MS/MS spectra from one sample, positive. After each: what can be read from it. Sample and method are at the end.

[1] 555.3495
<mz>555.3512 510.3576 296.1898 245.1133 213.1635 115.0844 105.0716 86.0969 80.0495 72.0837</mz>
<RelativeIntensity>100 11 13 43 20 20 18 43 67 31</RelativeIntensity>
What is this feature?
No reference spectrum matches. No formula scored well. Fragments with one fitting formula: 86.0969 C5H12N+, 80.0495 C5H6N+. RT = 5.4 min

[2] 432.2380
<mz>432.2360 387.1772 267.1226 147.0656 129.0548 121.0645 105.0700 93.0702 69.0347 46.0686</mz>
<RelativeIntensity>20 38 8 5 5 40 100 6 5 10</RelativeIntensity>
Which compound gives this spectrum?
Peaks explained: 387.1772 C22H27O6+, 267.1226 C14H19O5+, 121.0645 C8H9O+, 105.0700 C8H9+, 93.0702 C7H9+, 69.0347 C4H5O+. Tentative composition C24H34NO6+. RT = 5.4 min

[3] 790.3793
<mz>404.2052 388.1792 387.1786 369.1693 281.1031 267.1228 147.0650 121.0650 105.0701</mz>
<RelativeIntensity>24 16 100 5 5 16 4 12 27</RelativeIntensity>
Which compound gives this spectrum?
Likely formula C22H26O6 ([2M+NH4]+, ion C44H56NO12+). This ion alone may not settle the call. RT = 5.4 min

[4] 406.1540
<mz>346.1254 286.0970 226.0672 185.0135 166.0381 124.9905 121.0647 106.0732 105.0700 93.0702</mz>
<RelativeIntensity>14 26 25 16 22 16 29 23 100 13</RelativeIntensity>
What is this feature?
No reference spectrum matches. No formula scored well. Fragments with one fitting formula: 105.0700 C8H9+, 93.0702 C7H9+. RT = 5.4 min

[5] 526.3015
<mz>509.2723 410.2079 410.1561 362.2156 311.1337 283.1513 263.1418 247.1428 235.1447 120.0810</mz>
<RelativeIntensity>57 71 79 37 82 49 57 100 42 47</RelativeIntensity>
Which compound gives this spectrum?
Fragments: 509.2723 C28H37N4O5+, 410.2079 C23H28N3O4+, 311.1337 C13H19N4O5+. Tentative composition C28H40N5O5+. RT = 5.5 min.
Candidates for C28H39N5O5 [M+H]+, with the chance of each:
- 18% Bilaid B1, CC(C)C(NC(=O)C(N)Cc1ccccc1)C(=O)NC(C(=O)NC(Cc1ccc(O)cc1)C(N)=O)C(C)C
- 5% Bilaid C1, CC(C)C(NC(=O)C(N)Cc1ccc(O)cc1)C(=O)NC(C(=O)NC(Cc1ccccc1)C(N)=O)C(C)C
- 77% something else

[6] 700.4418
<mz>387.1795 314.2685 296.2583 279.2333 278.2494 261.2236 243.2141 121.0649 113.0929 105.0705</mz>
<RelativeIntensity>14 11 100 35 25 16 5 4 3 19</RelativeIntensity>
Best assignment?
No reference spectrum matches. Ranked ion formulas (unconfirmed): C35H67NNaO9S+ 0.10. Fragments with one fitting formula: 105.0705 C8H9+. RT = 5.5 min

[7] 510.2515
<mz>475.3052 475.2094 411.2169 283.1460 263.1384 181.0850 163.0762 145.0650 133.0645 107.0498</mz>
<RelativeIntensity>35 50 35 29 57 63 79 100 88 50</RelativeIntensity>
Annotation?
Tentative composition C29H36NO7+. This scan alone may not settle the call. RT = 5.5 min

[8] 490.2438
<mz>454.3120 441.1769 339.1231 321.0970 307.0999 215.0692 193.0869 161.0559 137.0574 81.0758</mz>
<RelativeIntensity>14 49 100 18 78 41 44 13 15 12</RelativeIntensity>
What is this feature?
Composition C26H36NO8+; not identified further. This scan alone may not settle the call. Some main peaks are unassigned, so the spectrum may be mixed. RT = 5.5 min

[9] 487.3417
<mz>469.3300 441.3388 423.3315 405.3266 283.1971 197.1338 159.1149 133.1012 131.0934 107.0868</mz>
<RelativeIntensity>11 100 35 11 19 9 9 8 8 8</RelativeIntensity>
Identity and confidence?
Peaks explained: 469.3300 C30H45O4+, 441.3388 C29H45O3+, 197.1338 C15H17+. Likely formula C30H46O5 ([M+H]+, ion C30H47O5+). RT = 5.6 min

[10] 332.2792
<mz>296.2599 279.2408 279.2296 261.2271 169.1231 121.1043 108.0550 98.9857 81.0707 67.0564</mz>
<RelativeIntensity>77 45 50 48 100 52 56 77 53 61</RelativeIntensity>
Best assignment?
Assigned ions: 296.2599 C18H34NO2+, 169.1231 C10H17O2+, 81.0707 C6H9+. Tentative composition C18H38NO4+. RT = 5.6 min

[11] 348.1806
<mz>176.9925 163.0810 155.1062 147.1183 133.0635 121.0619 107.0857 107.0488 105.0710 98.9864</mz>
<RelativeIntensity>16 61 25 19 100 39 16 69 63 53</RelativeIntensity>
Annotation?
Likely formula C19H22O5 ([M+NH4]+, ion C19H26NO5+). This scan alone may not settle the call. RT = 5.6 min

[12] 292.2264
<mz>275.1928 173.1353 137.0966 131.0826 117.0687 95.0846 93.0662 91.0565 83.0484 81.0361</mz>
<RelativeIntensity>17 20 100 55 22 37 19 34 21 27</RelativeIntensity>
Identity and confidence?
Fragments: 137.0966 C9H13O+, 95.0846 C7H11+. Tentative composition C18H30NO2+. Some main peaks are unassigned, so the spectrum may be mixed. RT = 5.6 min

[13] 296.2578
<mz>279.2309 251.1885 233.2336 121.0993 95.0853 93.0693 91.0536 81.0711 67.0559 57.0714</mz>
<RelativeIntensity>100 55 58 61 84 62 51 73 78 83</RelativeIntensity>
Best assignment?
Fragments: 279.2309 C18H31O2+, 95.0853 C7H11+, 81.0711 C6H9+, 57.0714 C4H9+. Tentative composition C18H34NO2+. RT = 5.6 min

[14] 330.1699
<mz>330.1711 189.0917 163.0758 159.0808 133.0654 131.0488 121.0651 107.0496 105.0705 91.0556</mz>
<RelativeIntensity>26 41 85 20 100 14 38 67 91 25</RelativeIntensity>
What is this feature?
Tentatively c1cc(OCC2CO2)ccc1Cc1ccc(OCC2CO2)cc1 or a related isomer (C19H20O4, [M+NH4]+). Class: Benzene and substituted derivatives. RT = 5.6 min.
Candidates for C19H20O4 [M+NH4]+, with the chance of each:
- 31% c1cc(OCC2CO2)ccc1Cc1ccc(OCC2CO2)cc1
- 12% c1ccc(OCC2CO2)c(Cc2ccccc2OCC2CO2)c1
- 7% c1ccc(OCC2CO2)c(Cc2ccc(OCC3CO3)cc2)c1
- 50% something else

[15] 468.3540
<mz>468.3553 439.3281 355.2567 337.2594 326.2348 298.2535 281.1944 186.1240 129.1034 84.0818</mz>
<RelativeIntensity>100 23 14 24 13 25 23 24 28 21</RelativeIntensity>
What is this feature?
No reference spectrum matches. No formula scored well. Fragments with one fitting formula: 129.1034 C6H13N2O+, 84.0818 C5H10N+. RT = 5.6 min

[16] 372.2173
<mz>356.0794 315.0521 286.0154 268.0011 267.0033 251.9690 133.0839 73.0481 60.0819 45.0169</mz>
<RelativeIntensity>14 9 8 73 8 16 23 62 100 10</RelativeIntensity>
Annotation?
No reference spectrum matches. No formula scored well. Fragments with one fitting formula: 60.0819 C3H10N+. RT = 5.6 min

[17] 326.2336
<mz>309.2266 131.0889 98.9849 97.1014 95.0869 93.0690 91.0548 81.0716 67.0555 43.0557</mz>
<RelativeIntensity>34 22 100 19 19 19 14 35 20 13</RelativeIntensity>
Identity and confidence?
Fragment formulas: 97.1014 C7H13+, 95.0869 C7H11+, 93.0690 C7H9+, 91.0548 C7H7+, 67.0555 C5H7+, 43.0557 C3H7+. Tentative composition C18H32NO4+. Some main peaks are unassigned, so the spectrum may be mixed. RT = 5.6 min

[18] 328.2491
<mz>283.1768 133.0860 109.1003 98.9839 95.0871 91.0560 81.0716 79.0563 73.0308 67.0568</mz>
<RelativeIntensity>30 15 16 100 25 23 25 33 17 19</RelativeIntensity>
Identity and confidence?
Tentative composition C18H34NO4+. Some main peaks are unassigned, so the spectrum may be mixed. RT = 5.6 min

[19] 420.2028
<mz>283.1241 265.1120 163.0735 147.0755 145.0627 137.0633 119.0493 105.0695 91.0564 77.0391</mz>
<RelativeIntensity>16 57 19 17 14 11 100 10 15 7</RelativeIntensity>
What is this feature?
Tentative composition C22H30NO7+. This ion alone may not settle the call. Some main peaks are unassigned, so the spectrum may be mixed. RT = 5.7 min

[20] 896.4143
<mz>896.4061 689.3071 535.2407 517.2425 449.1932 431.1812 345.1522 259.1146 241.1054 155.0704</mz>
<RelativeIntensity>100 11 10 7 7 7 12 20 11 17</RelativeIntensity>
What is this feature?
Tentative composition C40H66NO21+. This scan alone may not settle the call. RT = 5.7 min

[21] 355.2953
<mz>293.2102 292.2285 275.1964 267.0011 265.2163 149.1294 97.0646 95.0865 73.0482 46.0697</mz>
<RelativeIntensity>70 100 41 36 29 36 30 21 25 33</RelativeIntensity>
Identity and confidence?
Tentative composition C20H39N2O3+. This ion alone may not settle the call. RT = 5.7 min

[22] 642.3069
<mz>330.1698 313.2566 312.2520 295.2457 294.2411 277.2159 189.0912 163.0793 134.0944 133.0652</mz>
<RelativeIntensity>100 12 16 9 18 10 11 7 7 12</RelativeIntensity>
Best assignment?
Tentative composition C38H44NO8+. RT = 5.7 min

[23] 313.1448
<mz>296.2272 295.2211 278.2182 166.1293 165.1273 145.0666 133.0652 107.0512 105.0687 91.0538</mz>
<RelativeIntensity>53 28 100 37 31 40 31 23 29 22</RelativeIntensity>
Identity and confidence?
Composition C19H21O4+; not identified further. This scan alone may not settle the call. Some main peaks are unassigned, so the spectrum may be mixed. RT = 5.7 min

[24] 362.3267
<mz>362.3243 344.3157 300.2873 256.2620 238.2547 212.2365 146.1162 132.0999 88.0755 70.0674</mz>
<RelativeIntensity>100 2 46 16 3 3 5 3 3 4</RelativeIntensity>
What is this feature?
Peaks explained: 344.3157 C20H42NO3+, 300.2873 C18H38NO2+, 256.2620 C16H34NO+, 212.2365 C14H30N+, 146.1162 C7H16NO2+, 88.0755 C4H10NO+. Tentatively CCCCCCCCCCCCN(CCOCCO)CCOCCO or a related isomer (C20H43NO4, [M+H]+). Class: Organonitrogen compounds. RT = 5.7 min.
Candidates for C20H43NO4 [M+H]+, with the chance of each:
- 55% CCCCCCCCCCCCN(CCOCCO)CCOCCO
- 45% something else

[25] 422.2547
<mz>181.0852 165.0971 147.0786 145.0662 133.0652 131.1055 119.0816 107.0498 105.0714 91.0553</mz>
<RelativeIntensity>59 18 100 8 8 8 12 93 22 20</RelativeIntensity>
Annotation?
Fragment formulas: 181.0852 C10H13O3+, 107.0498 C7H7O+, 105.0714 C8H9+, 91.0553 C7H7+. Likely formula C23H32O6 ([M+NH4]+, ion C23H36NO6+). RT = 5.7 min

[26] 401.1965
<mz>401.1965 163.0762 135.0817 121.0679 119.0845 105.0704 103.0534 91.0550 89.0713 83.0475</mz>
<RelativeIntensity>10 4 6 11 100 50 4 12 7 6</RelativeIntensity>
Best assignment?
Peaks explained: 135.0817 C9H11O+, 119.0845 C9H11+, 105.0704 C8H9+, 91.0550 C7H7+. Tentatively CCc1ccc(C2OC3COC(c4ccc(C)cc4)OC3C(C(O)CO)O2)cc1 or a related isomer (C23H28O6, [M+H]+). RT = 5.7 min.
Candidates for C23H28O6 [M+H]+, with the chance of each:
- 18% CCc1ccc(C2OC3COC(c4ccc(C)cc4)OC3C(C(O)CO)O2)cc1
- 13% CCc1ccc(C2OCC3OC(c4ccc(C)cc4)OC(C(O)CO)C3O2)cc1
- 10% Cc1ccc(C2OCC3OC(c4ccc(C)c(C)c4)OC(C(O)CO)C3O2)cc1
- 6% Cc1ccc(C2OC3COC(c4ccc(C)c(C)c4)OC3C(C(O)CO)O2)cc1
- 53% something else

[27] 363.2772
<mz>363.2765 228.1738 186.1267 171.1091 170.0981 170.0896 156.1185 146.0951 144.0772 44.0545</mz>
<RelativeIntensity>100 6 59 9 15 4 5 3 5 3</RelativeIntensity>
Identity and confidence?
Peaks explained: 186.1267 C13H16N+, 170.0981 C12H12N+. Tentatively Bis(2,6-diisopropylphenyl)carbodiimide, CC(C)c1cccc(C(C)C)c1N=C=Nc1c(C(C)C)cccc1C(C)C or a related isomer (C25H34N2, [M+H]+). RT = 5.8 min.
Candidates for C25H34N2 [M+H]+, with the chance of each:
- 33% Bis(2,6-diisopropylphenyl)carbodiimide, CC(C)c1cccc(C(C)C)c1N=C=Nc1c(C(C)C)cccc1C(C)C
- 5% N,N'-bis[2,3-di(propan-2-yl)phenyl]methanediimine, CC(C)c1cccc(N=C=Nc2cccc(C(C)C)c2C(C)C)c1C(C)C
- 5% N,N'-bis[2,4-di(propan-2-yl)phenyl]methanediimine, CC(C)c1ccc(N=C=Nc2ccc(C(C)C)cc2C(C)C)c(C(C)C)c1
- 57% something else

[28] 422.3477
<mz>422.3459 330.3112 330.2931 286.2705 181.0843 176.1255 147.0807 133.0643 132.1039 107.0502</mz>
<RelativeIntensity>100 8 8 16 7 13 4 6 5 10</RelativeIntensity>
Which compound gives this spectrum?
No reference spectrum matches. No formula scored well. Fragments with one fitting formula: 107.0502 C7H7O+. RT = 5.8 min

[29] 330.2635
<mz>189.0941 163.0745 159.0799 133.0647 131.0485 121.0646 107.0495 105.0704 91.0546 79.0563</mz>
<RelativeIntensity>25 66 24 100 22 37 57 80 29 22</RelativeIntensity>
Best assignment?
Assigned ions: 133.0647 C9H9O+, 105.0704 C8H9+. Tentative composition C18H36NO4+. RT = 5.8 min

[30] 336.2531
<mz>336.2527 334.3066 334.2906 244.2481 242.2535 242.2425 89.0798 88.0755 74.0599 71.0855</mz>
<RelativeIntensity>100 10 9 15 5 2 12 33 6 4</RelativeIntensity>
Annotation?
Composition C18H35NNaO3+; not identified further. This ion alone may not settle the call. RT = 5.9 min

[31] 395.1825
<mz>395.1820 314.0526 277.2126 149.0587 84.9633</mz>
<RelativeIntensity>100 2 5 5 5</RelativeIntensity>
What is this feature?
Composition C22H28NaO5+; not identified further. This ion alone may not settle the call. RT = 5.9 min

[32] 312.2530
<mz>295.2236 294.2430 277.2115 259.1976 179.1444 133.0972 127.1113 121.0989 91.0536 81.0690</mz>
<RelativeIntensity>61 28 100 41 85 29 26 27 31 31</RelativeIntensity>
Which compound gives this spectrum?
Composition C18H34NO3+; not identified further. This ion alone may not settle the call. RT = 5.9 min

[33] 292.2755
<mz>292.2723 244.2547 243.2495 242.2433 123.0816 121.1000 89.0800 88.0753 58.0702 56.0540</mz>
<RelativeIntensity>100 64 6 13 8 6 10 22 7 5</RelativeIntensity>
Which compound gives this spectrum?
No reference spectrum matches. No formula scored well. Fragments with one fitting formula: 88.0753 C4H10NO+. RT = 5.9 min

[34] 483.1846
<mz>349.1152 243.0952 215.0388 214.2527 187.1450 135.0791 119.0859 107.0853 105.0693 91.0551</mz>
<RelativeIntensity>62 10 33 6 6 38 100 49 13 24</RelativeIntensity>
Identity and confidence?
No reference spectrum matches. No formula scored well. Fragments with one fitting formula: 119.0859 C9H11+, 91.0551 C7H7+. RT = 6.0 min

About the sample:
Source given for the study: unidentified soil organisms
MS platform: TripleTOF 5600
Method: positive mode, TripleTOF 5600
Material: soil
Study: Nitrogen deposition soil samples
